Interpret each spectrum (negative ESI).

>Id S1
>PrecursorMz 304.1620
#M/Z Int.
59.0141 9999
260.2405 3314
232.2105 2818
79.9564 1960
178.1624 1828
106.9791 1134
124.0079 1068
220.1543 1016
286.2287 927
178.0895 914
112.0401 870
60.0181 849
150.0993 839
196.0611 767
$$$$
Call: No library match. No formula scored well. Low-mass fragments fit 112.0401 C5H6NO2-, 59.0141 C2H3O2-. The spectrum may be mixed. Observed at 0.8 min. Collision energy 30.

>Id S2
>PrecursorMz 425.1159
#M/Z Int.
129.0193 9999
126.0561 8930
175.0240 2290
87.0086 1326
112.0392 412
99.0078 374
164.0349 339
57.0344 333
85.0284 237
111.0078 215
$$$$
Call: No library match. Ranked ion formulas (unconfirmed): C13H21N4O12- (93% of fragment height). Low-mass fragments fit 126.0561 C6H8NO2-, 87.0086 C3H3O3-. Observed at 0.6 min. Collision energy 30.

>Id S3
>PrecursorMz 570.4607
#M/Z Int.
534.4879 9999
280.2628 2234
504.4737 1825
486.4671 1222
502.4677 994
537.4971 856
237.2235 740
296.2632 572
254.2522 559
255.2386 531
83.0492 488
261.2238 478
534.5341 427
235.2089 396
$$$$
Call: Tentatively the lipid Cer 34:2;O2 (C34H65NO3, [M+Cl]-). This ion alone may not settle the call. Observed at 0.6 min. Collision energy 30.
Fragment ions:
- 534.4879 = C34H64NO3-
- 486.4671 = C33H60NO-
- 280.2628 = C18H34NO-
- 83.0492 = C5H7O-

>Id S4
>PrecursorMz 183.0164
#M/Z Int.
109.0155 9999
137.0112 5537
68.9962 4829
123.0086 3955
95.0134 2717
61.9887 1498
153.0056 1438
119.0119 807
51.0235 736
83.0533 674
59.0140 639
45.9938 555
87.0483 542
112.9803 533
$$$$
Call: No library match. No formula scored well. Mass differences fit CH2O to 153.0056, CH2O2 to 137.0112, C2H2O3 to 109.0155. Low-mass fragments fit 59.0140 C2H3O2-, 51.0235 C4H3-. Observed at 0.1 min. Collision energy 30.

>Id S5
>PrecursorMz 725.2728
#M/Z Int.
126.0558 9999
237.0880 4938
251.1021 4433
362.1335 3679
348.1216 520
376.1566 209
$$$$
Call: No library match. Ranked ion formulas (unconfirmed): C33H45N2O16- (100% of fragment height). Observed at 0.6 min. Collision energy 30.

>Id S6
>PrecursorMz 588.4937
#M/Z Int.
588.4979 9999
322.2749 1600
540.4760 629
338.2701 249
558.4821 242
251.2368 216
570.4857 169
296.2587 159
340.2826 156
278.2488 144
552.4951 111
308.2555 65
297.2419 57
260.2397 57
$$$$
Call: Tentatively the lipid Cer 37:4;O3 (C37H67NO4, [M-H]-). Observed at 0.6 min. Collision energy 30.
Fragment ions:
- 588.4979 = precursor
- 570.4857 = C37H64NO3-
- 540.4760 = C36H62NO2-
- 338.2701 = C20H36NO3-
- 322.2749 = C20H36NO2-
- 296.2587 = C18H34NO2-
- 278.2488 = C18H32NO-
- 251.2368 = C17H31O-

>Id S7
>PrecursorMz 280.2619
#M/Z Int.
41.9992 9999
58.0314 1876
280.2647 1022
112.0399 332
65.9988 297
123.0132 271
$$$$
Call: Tentative composition C18H34NO-. Observed at 0.6 min. Collision energy 30.
Fragment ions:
- 280.2647 = precursor
- 41.9992 = CNO-

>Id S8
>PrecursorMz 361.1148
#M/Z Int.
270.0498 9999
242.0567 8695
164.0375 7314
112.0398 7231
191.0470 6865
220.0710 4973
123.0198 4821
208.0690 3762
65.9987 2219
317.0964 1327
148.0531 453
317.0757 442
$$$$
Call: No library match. Ranked ion formulas (unconfirmed): C14H22N2O7P- (93% of fragment height). Low-mass fragments fit 123.0198 C5H3N2O2-, 112.0398 C5H6NO2-. Observed at 0.4 min. Collision energy 30.

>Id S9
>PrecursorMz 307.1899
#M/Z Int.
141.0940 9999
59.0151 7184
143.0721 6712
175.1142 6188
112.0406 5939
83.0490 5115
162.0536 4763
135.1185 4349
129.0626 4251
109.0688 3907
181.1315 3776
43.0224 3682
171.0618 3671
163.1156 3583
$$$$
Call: Tentative composition C18H27O4-. Observed at 0.7 min. Collision energy 30.

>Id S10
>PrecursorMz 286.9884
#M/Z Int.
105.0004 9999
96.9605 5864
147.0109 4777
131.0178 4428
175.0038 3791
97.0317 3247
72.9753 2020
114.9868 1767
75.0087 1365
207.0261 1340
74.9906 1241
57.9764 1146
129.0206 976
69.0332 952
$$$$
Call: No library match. No formula scored well. Low-mass fragments fit 75.0087 C2H3O3-. Observed at 0.7 min. Collision energy 30.

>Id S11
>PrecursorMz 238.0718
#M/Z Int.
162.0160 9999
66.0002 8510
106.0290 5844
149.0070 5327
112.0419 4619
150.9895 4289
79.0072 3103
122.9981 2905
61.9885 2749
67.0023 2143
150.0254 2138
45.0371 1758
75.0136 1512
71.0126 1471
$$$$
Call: Tentative composition C11H12NO5-. This ion alone may not settle the call. Some main peaks are unassigned, so the spectrum may be mixed. Observed at 0.7 min. Collision energy 30.

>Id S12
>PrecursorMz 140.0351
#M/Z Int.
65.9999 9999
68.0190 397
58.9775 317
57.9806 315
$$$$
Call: Ion formula C6H6NO3-; adduct and structure open. This scan alone may not settle the call. Observed at 0.4 min. Collision energy 30.

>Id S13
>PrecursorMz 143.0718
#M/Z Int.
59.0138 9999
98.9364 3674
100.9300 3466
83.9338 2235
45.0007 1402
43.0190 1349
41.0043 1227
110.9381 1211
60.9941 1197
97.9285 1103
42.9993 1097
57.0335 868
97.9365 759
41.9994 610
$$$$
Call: Tentative composition C7H11O3-. Some main peaks are unassigned, so the spectrum may be mixed. The spectrum may be mixed. Observed at 0.2 min. Collision energy 30.

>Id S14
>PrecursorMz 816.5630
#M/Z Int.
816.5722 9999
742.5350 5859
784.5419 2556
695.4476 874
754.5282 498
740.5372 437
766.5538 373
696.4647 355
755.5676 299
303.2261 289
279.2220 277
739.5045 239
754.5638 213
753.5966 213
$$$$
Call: Tentative composition C44H81NO10P-. The selected precursor is its M+2 isotope peak. Observed at 0.7 min. Collision energy 30.

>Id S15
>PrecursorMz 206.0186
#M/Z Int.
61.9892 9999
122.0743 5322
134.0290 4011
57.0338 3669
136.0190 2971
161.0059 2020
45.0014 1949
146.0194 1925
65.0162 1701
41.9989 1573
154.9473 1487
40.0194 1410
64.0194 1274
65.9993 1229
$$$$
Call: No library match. No formula scored well. Low-mass fragments fit 40.0194 C2H2N-. The spectrum may be mixed. Observed at 0.3 min. Collision energy 30.

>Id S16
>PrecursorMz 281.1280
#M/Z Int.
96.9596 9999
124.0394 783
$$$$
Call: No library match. Ranked ion formulas (unconfirmed): C9H21N4O4S- (100% of fragment height). Observed at 0.5 min. Collision energy 30.

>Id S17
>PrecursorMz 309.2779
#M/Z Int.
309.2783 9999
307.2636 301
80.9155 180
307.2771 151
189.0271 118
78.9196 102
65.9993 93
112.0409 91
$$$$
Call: Tentative composition C20H37O2-. Observed at 0.8 min. Collision energy 30.

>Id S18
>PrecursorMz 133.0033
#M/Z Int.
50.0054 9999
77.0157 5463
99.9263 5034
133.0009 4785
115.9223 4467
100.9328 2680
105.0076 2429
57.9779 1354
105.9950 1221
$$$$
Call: Ion formula C6HN2O2-; adduct and structure open. This scan alone may not settle the call. Some main peaks are unassigned, so the spectrum may be mixed. Observed at 0.5 min. Collision energy 30.

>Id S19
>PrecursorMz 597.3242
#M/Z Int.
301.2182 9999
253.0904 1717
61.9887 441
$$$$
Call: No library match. No formula scored well. Observed at 0.7 min. Collision energy 30.

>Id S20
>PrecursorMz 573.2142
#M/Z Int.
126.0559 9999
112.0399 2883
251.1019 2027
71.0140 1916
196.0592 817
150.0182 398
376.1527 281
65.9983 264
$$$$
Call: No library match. Ranked ion formulas (unconfirmed): C21H37N2O16- (94% of fragment height). Low-mass fragments fit 112.0399 C5H6NO2-, 71.0140 C3H3O2-. Observed at 0.6 min. Collision energy 30.

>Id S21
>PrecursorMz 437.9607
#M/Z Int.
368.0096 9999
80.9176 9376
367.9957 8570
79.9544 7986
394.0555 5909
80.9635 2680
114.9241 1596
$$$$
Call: Reads as inorganic or metal-containing ion. This scan alone may not settle the call. Observed at 0.4 min. Collision energy 30.

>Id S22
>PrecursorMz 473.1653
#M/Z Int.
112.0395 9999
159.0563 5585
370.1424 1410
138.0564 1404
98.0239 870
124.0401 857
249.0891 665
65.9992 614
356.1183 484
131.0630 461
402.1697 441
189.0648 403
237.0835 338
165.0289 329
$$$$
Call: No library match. No formula scored well. Low-mass fragments fit 138.0564 C7H8NO2-, 112.0395 C5H6NO2-, 98.0239 C4H4NO2-. Observed at 0.5 min. Collision energy 30.

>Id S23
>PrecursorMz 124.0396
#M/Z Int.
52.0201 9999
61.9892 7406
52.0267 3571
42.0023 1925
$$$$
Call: Tentative composition C6H6NO2-. Some main peaks are unassigned, so the spectrum may be mixed. Observed at 0.5 min. Collision energy 30.

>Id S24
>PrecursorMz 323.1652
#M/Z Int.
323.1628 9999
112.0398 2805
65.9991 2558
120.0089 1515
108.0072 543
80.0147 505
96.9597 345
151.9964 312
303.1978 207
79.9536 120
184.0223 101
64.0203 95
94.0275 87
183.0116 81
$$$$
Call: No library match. No formula scored well. Low-mass fragments fit 112.0398 C5H6NO2-, 80.0147 C4H2NO-. Observed at 0.5 min. Collision energy 30.

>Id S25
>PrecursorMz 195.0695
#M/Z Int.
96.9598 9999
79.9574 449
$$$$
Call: C7H15O4S-; most likely C7H16O4S as [M-H]-. No structure assigned. Likely class: Organic sulfuric acids and derivatives. Observed at 0.4 min. Collision energy 30.
Fragment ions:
- 96.9598 = HO4S-
Possible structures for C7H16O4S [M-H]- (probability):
- heptyl hydrogen sulfate, CCCCCCCOS(=O)(=O)O (0.06)
- [(2S)-5-methylhexan-2-yl] hydrogen sulfate, CC(C)CCC(C)OS(=O)(=O)O (0.05)
- something else (0.89)

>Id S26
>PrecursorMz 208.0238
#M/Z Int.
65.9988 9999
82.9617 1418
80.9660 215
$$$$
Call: Tentative composition C9H6NO5-. Observed at 0.6 min. Collision energy 30.
Fragment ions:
- 65.9988 = C3NO-

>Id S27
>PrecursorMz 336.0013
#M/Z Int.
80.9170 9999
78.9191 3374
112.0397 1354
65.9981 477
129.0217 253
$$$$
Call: Reads as inorganic or metal-containing ion. Observed at 0.8 min. Collision energy 30.

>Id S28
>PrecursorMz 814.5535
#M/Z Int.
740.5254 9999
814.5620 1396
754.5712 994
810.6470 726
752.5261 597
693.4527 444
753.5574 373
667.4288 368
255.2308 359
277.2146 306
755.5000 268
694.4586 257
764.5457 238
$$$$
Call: Tentative composition C44H81NO10P-. Likely class: Glycerophospholipids. Observed at 0.7 min. Collision energy 30.
Fragment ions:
- 814.5620 = precursor
- 740.5254 = C41H75NO8P-

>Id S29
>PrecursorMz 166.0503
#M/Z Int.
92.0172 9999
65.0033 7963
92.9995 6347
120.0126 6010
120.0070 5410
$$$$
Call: Ion formula C8H8NO3-; adduct and structure open. This scan alone may not settle the call. Some main peaks are unassigned, so the spectrum may be mixed. Observed at 0.5 min. Collision energy 30.

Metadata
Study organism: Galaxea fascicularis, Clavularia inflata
MS platform: ABI Sciex 6600 TripleTOF
This injection: time: 72 h; method: HILIC, negative mode; material: whole coral holobiont; treatment: heat stress (33 °C); chromatography: HILIC; ACQUITY UPLC BEH Amide (100 x 2.1mm,1.7um)
Dataset: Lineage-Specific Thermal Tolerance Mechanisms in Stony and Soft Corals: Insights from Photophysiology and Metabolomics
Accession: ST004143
